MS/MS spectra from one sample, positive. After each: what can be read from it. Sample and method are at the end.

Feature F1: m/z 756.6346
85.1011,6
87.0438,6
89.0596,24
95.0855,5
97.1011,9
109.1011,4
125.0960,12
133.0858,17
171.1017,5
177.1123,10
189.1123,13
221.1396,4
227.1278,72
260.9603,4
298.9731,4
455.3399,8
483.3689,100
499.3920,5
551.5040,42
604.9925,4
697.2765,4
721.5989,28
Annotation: Best ion formula, uncertain: C44H86NO8+. The spectrum may be mixed. Retention time: 543 s. CE 35.
Assigned peaks: 85.1011 C6H13+ | 87.0438 C4H7O2+ | 95.0855 C7H11+ | 97.1011 C7H13+ | 109.1011 C8H13+ | 125.0960 C8H13O+ | 171.1017 C9H15O3+ | 189.1123 C9H17O4+ | 227.1278 C12H19O4+ | 483.3689 C28H51O6+ | 551.5040 C35H67O4+ | 721.5989 C44H81O7+ (loss of H2O + NH3)

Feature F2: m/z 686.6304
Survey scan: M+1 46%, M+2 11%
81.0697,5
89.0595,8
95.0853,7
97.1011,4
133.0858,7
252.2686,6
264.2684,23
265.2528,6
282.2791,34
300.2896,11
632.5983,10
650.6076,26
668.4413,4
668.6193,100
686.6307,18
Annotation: Tentatively the lipid Cer 41:0;O5 (C41H83NO6, [M+H]+). Retention time: 548 s. CE 35.
Assigned peaks: 81.0697 C6H9+ | 95.0853 C7H11+ | 97.1011 C7H13+ | 252.2686 C17H34N+ | 264.2684 C18H34N+ | 265.2528 C18H33O+ | 282.2791 C18H36NO+ | 300.2896 C18H38NO2+ | 632.5983 C41H78NO3+ (loss of 3 H2O) | 650.6076 C41H80NO4+ (loss of 2 H2O) | 668.6193 C41H82NO5+ (loss of H2O) | 686.6307 C41H84NO6+ (precursor)

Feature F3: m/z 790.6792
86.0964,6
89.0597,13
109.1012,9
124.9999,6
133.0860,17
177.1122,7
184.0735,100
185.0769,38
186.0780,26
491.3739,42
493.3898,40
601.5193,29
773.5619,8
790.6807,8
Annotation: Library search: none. No formula scored well. Low-mass fragments fit 109.1012 C8H13+, 89.0597 C4H9O2+, 86.0964 C5H12N+. The spectrum may be mixed. Retention time: 541 s. CE 35.

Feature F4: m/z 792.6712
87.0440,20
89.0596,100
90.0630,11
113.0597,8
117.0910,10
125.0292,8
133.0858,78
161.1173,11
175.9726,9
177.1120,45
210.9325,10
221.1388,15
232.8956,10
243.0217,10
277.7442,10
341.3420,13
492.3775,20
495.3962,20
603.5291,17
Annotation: Best ion formula, uncertain: C48H90NO7+. This ion alone may not settle the call. The spectrum may be mixed. Retention time: 543 s. CE 35.
Assigned peaks: 87.0440 C4H7O2+ | 113.0597 C6H9O2+ | 117.0910 C6H13O2+ | 161.1173 C8H17O3+ | 341.3420 C22H45O2+

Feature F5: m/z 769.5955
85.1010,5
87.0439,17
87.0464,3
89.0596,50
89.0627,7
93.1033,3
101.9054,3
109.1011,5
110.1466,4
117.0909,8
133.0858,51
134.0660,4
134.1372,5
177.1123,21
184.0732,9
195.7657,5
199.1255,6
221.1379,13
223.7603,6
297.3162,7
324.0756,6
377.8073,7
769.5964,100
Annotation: Best ion formula, uncertain: C46H82NaO7+. The spectrum may be mixed. Retention time: 539 s. CE 35.
Assigned peaks: 85.1010 C6H13+ | 87.0439 C4H7O2+ | 109.1011 C8H13+ | 117.0909 C6H13O2+ | 184.0732 C9H12O4+• | 769.5964 C46H82NaO7+ (precursor)

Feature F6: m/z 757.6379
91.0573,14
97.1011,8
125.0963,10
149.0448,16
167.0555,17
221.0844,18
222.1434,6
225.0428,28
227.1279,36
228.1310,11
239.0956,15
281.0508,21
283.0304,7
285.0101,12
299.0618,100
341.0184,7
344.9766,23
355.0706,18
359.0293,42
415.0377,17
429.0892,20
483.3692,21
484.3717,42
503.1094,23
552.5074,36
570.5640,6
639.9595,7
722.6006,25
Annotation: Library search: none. No formula scored well. Low-mass fragments fit 149.0448 C5H9O5+, 125.0963 C8H13O+, 97.1011 C7H13+. The spectrum may be mixed. Retention time: 541 s. CE 35.

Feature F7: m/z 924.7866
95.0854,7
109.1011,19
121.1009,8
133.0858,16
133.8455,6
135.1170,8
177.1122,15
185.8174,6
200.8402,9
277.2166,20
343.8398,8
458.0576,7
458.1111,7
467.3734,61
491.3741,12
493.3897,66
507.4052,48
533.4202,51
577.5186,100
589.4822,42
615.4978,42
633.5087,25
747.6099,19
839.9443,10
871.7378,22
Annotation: Best ion formula, uncertain: C55H106NO9+. The spectrum may be mixed. Retention time: 548 s. CE 35.
Assigned peaks: 95.0854 C7H11+ | 109.1011 C8H13+ | 121.1009 C9H13+ | 135.1170 C10H15+ | 277.2166 C18H29O2+ | 467.3734 C28H51O5+ | 491.3741 C30H51O5+ | 493.3897 C30H53O5+ | 507.4052 C31H55O5+ | 577.5186 C37H69O4+ | 871.7378 C55H99O7+ (loss of 2 H2O + NH3)

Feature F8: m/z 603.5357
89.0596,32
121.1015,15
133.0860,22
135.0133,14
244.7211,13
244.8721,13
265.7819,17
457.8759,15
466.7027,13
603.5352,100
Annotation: Best ion formula, uncertain: C39H71O4+. Retention time: 549 s. CE 35.

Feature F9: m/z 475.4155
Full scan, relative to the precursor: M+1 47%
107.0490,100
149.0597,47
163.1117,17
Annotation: [M+H]+ of C31H54O3; a weak lead is octadecyl 3-(3-tert-butyl-4-hydroxyphenyl)propanoate, CCCCCCCCCCCCCCCCCCOC(=O)CCc1ccc(O)c(C(C)(C)C)c1 or something close to it. Class: Fatty Acyls. Retention time: 547 s. CE 35.
Chance of each structure for C31H54O3 [M+H]+: 0.41 octadecyl 3-(3-tert-butyl-4-hydroxyphenyl)propanoate, CCCCCCCCCCCCCCCCCCOC(=O)CCc1ccc(O)c(C(C)(C)C)c1 | 0.04 tetradecyl 3-(3,5-ditert-butyl-4-hydroxyphenyl)propanoate, CCCCCCCCCCCCCCOC(=O)CCc1cc(C(C)(C)C)c(O)c(C(C)(C)C)c1 | 0.55 other
Assigned peaks: 107.0490 C7H7O+ | 149.0597 C9H9O2+ | 163.1117 C11H15O+

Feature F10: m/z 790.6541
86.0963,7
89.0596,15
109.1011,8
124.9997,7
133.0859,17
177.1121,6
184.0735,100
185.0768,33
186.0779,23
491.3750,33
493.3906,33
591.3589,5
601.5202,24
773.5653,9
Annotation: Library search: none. No formula scored well. Low-mass fragments fit 109.1011 C8H13+, 89.0596 C4H9O2+, 86.0963 C5H12N+. The spectrum may be mixed. Retention time: 540 s. CE 35.

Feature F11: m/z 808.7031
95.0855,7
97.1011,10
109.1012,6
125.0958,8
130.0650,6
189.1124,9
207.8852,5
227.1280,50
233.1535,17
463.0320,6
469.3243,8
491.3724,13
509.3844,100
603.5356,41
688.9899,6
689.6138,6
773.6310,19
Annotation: Best ion formula, uncertain: C49H94NO7+. The spectrum may be mixed. Retention time: 545 s. CE 35.
Assigned peaks: 95.0855 C7H11+ | 97.1011 C7H13+ | 109.1012 C8H13+ | 125.0958 C8H13O+ | 189.1124 C9H17O4+ | 227.1280 C12H19O4+ | 233.1535 C15H21O2+ | 509.3844 C30H53O6+ | 603.5356 C39H71O4+

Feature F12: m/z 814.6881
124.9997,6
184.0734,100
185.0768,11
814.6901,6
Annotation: Probably SM 42:2;O2, C47H93N2O6P, as [M+H]+. What was isolated is the M+1 isotope of that ion. The spectrum may be mixed. Retention time: 549 s. CE 35.

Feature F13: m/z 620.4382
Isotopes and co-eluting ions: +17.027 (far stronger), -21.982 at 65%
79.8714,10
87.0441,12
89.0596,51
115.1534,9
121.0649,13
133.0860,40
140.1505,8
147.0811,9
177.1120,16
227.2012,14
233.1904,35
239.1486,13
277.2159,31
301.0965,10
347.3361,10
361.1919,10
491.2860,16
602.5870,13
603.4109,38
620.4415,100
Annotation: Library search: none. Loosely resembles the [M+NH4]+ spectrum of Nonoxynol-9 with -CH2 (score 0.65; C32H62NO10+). No formula scored well. Losses from the precursor: NH3 to 603.4109. Low-mass fragments fit 121.0649 C8H9O+, 89.0596 C4H9O2+, 87.0441 C4H7O2+. Retention time: 540 s. CE 35.

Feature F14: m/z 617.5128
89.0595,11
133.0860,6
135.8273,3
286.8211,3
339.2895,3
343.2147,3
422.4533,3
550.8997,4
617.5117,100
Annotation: Best ion formula, uncertain: C37H70NaO5+. The spectrum may be mixed. Retention time: 549 s. CE 35.
Assigned peaks: 339.2895 C21H39O3+ | 617.5117 C37H70NaO5+ (precursor)

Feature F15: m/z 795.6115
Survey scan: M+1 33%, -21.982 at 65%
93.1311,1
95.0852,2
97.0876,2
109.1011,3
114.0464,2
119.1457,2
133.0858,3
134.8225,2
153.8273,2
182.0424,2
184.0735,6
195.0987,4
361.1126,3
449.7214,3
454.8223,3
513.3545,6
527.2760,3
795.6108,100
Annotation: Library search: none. No formula scored well. Low-mass fragments fit 109.1011 C8H13+, 95.0852 C7H11+. Retention time: 541 s. CE 35.

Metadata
Source: Homo sapiens
Mass spectrometer: Obitrap ID-X Tribrid
This injection: decomposition stage: Skeletonised; clinical group: deceased body donor; method: reversed-phase C18, positive ESI, lipidomics; time: 834 days post-mortem; material: tibial bone
Study: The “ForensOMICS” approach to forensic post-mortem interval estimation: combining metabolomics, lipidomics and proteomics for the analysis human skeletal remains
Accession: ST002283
